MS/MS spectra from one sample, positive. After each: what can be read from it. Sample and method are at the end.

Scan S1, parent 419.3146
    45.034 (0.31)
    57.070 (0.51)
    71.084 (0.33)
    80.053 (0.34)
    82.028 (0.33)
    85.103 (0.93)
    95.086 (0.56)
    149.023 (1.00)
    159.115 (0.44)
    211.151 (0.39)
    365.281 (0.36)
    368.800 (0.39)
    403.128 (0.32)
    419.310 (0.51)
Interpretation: Mass differences fit 3 H2O to 365.281. Fragments with one fitting formula: 82.028 C4H4NO+, 71.084 C5H11+, 57.070 C4H9+, 45.034 C2H5O+. RT = 10.7 min

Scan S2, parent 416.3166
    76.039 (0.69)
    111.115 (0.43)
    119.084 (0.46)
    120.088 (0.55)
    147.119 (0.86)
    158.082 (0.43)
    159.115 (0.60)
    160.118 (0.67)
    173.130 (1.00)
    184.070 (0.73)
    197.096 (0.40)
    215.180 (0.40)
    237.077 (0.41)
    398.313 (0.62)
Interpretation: Fragments with one fitting formula: 76.039 C2H6NO2+. RT = 10.8 min

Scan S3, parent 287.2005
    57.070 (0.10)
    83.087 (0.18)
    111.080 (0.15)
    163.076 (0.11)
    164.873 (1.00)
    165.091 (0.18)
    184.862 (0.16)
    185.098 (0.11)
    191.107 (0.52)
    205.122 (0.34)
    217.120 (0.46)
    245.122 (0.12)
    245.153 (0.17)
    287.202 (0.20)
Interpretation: The ion is C19H27O2+. (p = 0.93). RT = 10.8 min.
Annotated peaks: 287.202 = C19H27O2+ precursor | 245.153 = C16H21O2+ loss of C3H6 | 217.120 = C14H17O2+ loss of C5H10 | 205.122 = C13H17O2+ loss of C6H10 | 191.107 = C12H15O2+ loss of C7H12 | 165.091 = C10H13O2+ | 111.080 = C7H11O+ | 57.070 = C4H9+
Structure candidates, most likely first: 37% C=C(C)C1CCC(C)=CC1c1c(OC)cc(C)cc1OC as [M+H]+ | 8% Cannabidivarin, C=C(C)C1CCC(C)=CC1c1c(O)cc(CCC)cc1O as [M+H]+ | 6% C=C(C)C1CCC2(C)CC1c1c(O)cc(CCC)cc1O2 as [M+H]+ | 5% CCCc1cc(O)c2c(c1)OC1(C)CCC3C1C2C3(C)C as [M+H]+ | 5% Cannabiglendol, CCCc1cc(O)c2c(c1)OC1(C)CCC(C(C)(C)O)C2C1 as [M+H-H2O]+ | 39% not listed

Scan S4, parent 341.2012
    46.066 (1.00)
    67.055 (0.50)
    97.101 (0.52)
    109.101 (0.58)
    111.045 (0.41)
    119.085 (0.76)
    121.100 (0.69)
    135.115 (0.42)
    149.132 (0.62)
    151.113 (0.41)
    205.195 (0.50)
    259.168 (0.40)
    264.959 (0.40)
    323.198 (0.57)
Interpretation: Fragments with one fitting formula: 149.132 C11H17+, 119.085 C9H11+, 109.101 C8H13+, 97.101 C7H13+, 46.066 C2H8N+. RT = 10.7 min

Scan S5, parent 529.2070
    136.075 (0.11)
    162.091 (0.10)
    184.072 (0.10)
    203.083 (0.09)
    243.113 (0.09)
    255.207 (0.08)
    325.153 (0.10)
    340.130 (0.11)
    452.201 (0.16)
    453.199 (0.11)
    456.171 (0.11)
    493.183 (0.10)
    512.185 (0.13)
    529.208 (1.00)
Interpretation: Mass differences fit 2 H2O to 493.183. RT = 10.9 min

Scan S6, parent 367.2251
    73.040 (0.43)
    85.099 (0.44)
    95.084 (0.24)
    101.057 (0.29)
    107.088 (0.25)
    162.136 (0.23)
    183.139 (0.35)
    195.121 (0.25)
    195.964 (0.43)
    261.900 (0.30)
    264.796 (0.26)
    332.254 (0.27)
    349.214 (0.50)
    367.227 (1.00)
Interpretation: Mass differences fit H2O to 349.214. Fragments with one fitting formula: 73.040 C2H5N2O+. RT = 10.9 min

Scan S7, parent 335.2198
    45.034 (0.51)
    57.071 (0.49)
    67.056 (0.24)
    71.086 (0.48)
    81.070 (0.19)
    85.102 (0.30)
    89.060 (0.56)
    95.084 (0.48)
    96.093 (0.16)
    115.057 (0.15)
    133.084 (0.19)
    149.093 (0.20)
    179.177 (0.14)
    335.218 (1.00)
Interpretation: Tentative composition C18H32NaO4+. This ion alone may not settle the call. (p = 0.66). RT = 10.8 min.
Annotated peaks: 335.218 = C18H32NaO4+ precursor | 149.093 = C8H14NaO+ | 95.084 = C7H11+ | 85.102 = C6H13+ | 81.070 = C6H9+ | 71.086 = C5H11+ | 45.034 = C2H5O+

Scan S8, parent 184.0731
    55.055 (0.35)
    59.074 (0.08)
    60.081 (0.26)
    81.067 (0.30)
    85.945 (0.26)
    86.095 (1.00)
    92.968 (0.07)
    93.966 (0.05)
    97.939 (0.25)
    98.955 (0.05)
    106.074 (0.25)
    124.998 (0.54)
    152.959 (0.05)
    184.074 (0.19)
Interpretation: The ion is C5H15NO4P+. RT = 10.8 min

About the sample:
Organism or sample type: Homo sapiens
Acquired on: 6545 Q-TOF LC/MS
Study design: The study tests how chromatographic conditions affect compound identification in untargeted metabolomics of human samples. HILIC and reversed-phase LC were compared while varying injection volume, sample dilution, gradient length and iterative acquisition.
Sample: method: reversed-phase LC; dose: 5 uL injection
Title: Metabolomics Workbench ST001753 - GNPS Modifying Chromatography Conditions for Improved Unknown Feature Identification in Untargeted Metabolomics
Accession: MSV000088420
